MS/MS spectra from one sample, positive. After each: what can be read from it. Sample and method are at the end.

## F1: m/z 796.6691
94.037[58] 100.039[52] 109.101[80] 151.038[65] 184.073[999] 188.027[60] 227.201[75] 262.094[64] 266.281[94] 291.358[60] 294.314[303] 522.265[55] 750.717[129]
By mass alone: 109.101 C8H13+, 100.039 C4H6NO2+. RT = 67.0 min

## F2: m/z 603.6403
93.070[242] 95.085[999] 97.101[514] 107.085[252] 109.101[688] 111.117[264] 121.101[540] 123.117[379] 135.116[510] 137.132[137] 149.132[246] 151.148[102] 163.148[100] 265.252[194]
Candidate ion formulas, none certain: C42H83O+, score 0.74. Top candidate: [M+H]+ of C42H82O. If C42H83O+: assigned ions: 265.252 C18H33O+, 163.148 C12H19+, 151.148 C11H19+, 149.132 C11H17+, 137.132 C10H17+, 135.116 C10H15+, 123.117 C9H15+, 121.101 C9H13+, 111.117 C8H15+, 109.101 C8H13+, 107.085 C8H11+, 97.101 C7H13+, 95.085 C7H11+, 93.070 C7H9+. RT = 67.3 min

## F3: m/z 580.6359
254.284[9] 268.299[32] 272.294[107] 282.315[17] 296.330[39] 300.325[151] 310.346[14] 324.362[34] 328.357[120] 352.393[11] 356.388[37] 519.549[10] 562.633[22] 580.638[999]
Likely formula C39H81NO ([M+H]+, ion C39H82NO+). RT = 66.9 min.
Peak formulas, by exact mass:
m/z 254.284 C17H36N+
m/z 268.299 C18H38N+
m/z 272.294 C17H38NO+
m/z 282.315 C19H40N+
m/z 296.330 C20H42N+
m/z 300.325 C19H42NO+
m/z 310.346 C21H44N+
m/z 324.362 C22H46N+
m/z 328.357 C21H46NO+
m/z 352.393 C24H50N+
m/z 356.388 C23H50NO+
m/z 580.638 C39H82NO+ precursor

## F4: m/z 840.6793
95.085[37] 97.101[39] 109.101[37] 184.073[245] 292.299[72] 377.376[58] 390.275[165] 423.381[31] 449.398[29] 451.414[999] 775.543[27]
A weak lead: PE O-44:3, C49H94NO7P, [M+H]+. RT = 67.2 min.
Peak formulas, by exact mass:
m/z 184.073 C5H15NO4P+
m/z 292.299 C20H38N+
m/z 377.376 C26H49O+
m/z 390.275 C20H41NO4P+
m/z 451.414 C29H55O3+

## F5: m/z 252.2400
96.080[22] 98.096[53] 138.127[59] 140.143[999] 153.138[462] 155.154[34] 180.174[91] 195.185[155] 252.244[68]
Likely formula C15H29N3 ([M+H]+, ion C15H30N3+). RT = 66.6 min.
Peak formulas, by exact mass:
m/z 98.096 C6H12N+
m/z 138.127 C9H16N+
m/z 140.143 C9H18N+
m/z 153.138 C9H17N2+ loss of C6H13N
m/z 180.174 C12H22N+ loss of C3H8N2
m/z 195.185 C12H23N2+ loss of C3H7N
m/z 252.244 C15H30N3+ precursor

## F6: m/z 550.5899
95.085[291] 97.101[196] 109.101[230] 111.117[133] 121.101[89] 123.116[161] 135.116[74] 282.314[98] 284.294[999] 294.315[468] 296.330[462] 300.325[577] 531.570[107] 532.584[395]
Candidate ion formulas, none certain: C37H76NO+, score 0.83. Top candidate: [M+H]+ of C37H75NO. If C37H76NO+: assigned ions: 300.325 C19H42NO+, 296.330 C20H42N+, 294.315 C20H40N+, 284.294 C18H38NO+, 282.314 C19H40N+, 135.116 C10H15+, 123.116 C9H15+, 121.101 C9H13+, 111.117 C8H15+, 109.101 C8H13+, 97.101 C7H13+, 95.085 C7H11+. RT = 66.1 min

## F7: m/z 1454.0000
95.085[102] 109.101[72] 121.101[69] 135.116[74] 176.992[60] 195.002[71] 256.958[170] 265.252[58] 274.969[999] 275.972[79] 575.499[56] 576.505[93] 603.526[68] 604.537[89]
Best ion formula, uncertain: C79H146NaO17P2+. The selected precursor is its M+2 isotope peak. RT = 66.9 min

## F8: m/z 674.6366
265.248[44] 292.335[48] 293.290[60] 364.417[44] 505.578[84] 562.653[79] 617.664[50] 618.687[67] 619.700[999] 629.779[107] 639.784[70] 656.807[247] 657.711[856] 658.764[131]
Ion formula C42H85NNaO3+; adduct and structure open. This ion alone may not settle the call. RT = 66.7 min

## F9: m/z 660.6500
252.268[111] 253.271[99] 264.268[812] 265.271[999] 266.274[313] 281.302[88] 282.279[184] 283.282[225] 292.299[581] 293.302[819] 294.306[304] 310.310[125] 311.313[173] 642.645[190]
No confident match or formula. RT = 66.0 min

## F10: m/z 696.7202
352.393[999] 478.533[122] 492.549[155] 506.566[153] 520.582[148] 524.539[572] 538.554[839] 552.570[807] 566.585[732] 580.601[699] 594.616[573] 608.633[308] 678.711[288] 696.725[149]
Likely inorganic or metal-containing ion. RT = 66.3 min

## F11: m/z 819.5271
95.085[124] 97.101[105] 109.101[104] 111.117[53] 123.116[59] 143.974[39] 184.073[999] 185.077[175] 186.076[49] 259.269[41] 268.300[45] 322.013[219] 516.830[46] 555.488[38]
By mass alone: 123.116 C9H15+, 111.117 C8H15+, 109.101 C8H13+, 97.101 C7H13+, 95.085 C7H11+. RT = 67.2 min

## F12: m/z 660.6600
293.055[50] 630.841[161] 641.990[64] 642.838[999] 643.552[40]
Ion formula C44H86NO2+; adduct and structure open. A better scan would help confirm this. Some main peaks are unassigned, so the spectrum may be mixed. RT = 67.4 min

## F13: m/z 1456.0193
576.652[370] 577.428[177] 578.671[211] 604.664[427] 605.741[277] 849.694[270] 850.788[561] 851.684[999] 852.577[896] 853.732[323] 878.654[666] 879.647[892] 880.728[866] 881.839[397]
Best ion formula, uncertain: C81H149O17P2+. This ion alone may not settle the call. Some main peaks are unassigned, so the spectrum may be mixed. RT = 67.2 min

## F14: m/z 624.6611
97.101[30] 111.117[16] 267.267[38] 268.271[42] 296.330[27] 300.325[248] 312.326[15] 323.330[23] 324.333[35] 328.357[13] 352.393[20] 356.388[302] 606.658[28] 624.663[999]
Candidate ion formulas, none certain: C41H86NO2+, score 0.51. If C41H86NO2+: assigned ions: 356.388 C23H50NO+, 352.393 C24H50N+, 328.357 C21H46NO+, 323.330 C22H43O+, 312.326 C20H42NO+, 300.325 C19H42NO+, 296.330 C20H42N+, 267.267 C18H35O+, 111.117 C8H15+, 97.101 C7H13+. RT = 66.1 min

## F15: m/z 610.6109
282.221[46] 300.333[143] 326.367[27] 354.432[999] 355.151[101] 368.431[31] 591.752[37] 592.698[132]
Ion formula C39H80NO3+; adduct and structure open. A better scan would help confirm this. RT = 66.6 min

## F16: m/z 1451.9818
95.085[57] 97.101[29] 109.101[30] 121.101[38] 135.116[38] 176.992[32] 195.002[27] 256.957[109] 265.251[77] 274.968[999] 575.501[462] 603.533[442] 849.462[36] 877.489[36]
Likely formula C79H146O17P2 ([M+Na]+, ion C79H146NaO17P2+). Likely class: Glycerophospholipids. RT = 67.4 min.
Peak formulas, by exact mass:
m/z 95.085 C7H11+
m/z 256.957 C3H8NaO8P2+
m/z 265.251 C18H33O+
m/z 274.968 C3H10NaO9P2+

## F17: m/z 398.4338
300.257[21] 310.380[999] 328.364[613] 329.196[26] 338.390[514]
Ion formula C26H56NO+; adduct and structure open. A better scan would help confirm this. Some main peaks are unassigned, so the spectrum may be mixed. RT = 66.7 min

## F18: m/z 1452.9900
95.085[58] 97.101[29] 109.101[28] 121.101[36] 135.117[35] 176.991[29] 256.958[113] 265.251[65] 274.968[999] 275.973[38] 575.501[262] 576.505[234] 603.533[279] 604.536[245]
Best ion formula, uncertain: C79H146NaO17P2+. The selected precursor is its M+1 isotope peak. RT = 66.9 min

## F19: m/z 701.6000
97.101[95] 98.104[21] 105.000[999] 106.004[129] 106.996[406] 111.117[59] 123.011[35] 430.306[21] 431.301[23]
By mass alone: 111.117 C8H15+, 97.101 C7H13+. RT = 66.3 min

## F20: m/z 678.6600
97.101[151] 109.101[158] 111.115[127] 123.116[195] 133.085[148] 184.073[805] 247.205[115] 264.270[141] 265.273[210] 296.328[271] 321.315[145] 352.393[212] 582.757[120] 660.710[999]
By mass alone: 123.116 C9H15+, 109.101 C8H13+, 97.101 C7H13+. RT = 66.1 min

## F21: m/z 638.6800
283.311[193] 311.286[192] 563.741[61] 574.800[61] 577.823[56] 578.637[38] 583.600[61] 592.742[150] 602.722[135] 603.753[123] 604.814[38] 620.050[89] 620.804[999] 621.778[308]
Best ion formula, uncertain: C42H88NO2+. A better scan would help confirm this. RT = 67.3 min

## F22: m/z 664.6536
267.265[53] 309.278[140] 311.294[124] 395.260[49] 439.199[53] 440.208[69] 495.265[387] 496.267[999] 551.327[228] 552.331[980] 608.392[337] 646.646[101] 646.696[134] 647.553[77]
Best ion formula, uncertain: C43H86NO3+. RT = 66.9 min

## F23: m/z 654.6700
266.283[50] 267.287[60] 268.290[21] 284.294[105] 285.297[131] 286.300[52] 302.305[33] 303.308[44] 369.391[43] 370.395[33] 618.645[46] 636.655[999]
Likely inorganic or metal-containing ion. A better scan would help confirm this. RT = 66.6 min

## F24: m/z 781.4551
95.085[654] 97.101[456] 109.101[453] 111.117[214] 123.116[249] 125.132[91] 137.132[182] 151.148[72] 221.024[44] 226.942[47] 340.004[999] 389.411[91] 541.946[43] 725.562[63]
By mass alone: 151.148 C11H19+, 137.132 C10H17+, 125.132 C9H17+, 123.116 C9H15+, 111.117 C8H15+, 109.101 C8H13+, 97.101 C7H13+, 95.085 C7H11+. RT = 66.3 min

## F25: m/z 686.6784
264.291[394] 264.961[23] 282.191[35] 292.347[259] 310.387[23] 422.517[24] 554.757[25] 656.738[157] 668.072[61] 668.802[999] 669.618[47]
Ion formula C46H88NO2+; adduct and structure open. A better scan would help confirm this. Some main peaks are unassigned, so the spectrum may be mixed. RT = 67.4 min

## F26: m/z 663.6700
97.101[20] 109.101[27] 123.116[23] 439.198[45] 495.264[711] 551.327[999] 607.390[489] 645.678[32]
Likely inorganic or metal-containing ion. A better scan would help confirm this. RT = 66.9 min

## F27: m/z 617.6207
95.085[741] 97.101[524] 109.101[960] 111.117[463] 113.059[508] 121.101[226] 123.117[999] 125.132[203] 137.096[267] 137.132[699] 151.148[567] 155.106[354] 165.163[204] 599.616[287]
Candidate ion formulas, none certain: C42H81O2+, score 0.78. If C42H81O2+: fragments: 165.163 C12H21+, 155.106 C9H15O2+, 151.148 C11H19+, 137.132 C10H17+, 137.096 C9H13O+, 125.132 C9H17+, 123.117 C9H15+, 121.101 C9H13+, 113.059 C6H9O2+, 111.117 C8H15+, 109.101 C8H13+, 97.101 C7H13+, 95.085 C7H11+. RT = 66.5 min

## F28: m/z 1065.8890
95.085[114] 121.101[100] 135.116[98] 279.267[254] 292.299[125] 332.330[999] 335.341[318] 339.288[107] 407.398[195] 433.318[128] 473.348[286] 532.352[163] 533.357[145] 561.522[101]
By mass alone: 135.116 C10H15+, 121.101 C9H13+, 95.085 C7H11+. RT = 66.9 min

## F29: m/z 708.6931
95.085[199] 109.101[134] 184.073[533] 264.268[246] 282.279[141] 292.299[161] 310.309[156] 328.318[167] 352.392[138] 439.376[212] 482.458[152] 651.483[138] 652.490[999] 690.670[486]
By mass alone: 109.101 C8H13+, 95.085 C7H11+. RT = 66.1 min

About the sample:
Organism: Homo sapiens
Instrument: LTQ Orbitrap Velos
Material: primary human airway epithelial cells
Time: 48 h
Method: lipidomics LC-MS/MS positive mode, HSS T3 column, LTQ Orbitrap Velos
Treatment: mock infection
Dataset: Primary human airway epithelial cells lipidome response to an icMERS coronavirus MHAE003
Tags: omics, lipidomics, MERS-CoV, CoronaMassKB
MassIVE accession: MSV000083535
